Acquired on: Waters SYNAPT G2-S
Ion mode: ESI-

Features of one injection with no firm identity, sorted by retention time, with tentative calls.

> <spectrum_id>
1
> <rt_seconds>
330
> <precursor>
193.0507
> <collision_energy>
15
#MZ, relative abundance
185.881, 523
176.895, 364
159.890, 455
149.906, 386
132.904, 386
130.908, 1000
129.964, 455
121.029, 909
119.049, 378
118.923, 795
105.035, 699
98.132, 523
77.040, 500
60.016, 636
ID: Tentative composition C10H9O4-. Some main peaks are unassigned, so the spectrum may be mixed.

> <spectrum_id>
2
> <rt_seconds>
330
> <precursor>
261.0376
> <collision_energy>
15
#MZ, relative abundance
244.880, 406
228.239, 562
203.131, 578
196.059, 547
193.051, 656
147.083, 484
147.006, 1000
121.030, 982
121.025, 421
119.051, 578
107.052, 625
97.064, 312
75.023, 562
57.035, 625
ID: Tentative composition C11H10NaO6-. This ion alone may not settle the call. Estimated probability 0.62.
Fragment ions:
  m/z 57.035 C3H5O-
  m/z 107.052 C7H7O-
  m/z 119.051 C8H7O-
  m/z 121.030 C7H5O2-
  m/z 147.006 C6H4NaO3-
  m/z 193.051 C10H9O4- loss of CHNaO2

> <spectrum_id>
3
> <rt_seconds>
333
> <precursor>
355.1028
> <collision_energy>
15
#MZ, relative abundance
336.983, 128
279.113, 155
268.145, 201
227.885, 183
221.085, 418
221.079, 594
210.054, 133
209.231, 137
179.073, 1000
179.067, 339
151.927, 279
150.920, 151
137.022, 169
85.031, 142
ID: Tentative composition C16H19O9-. A better scan would help confirm this. Some main peaks are unassigned, so the spectrum may be mixed.
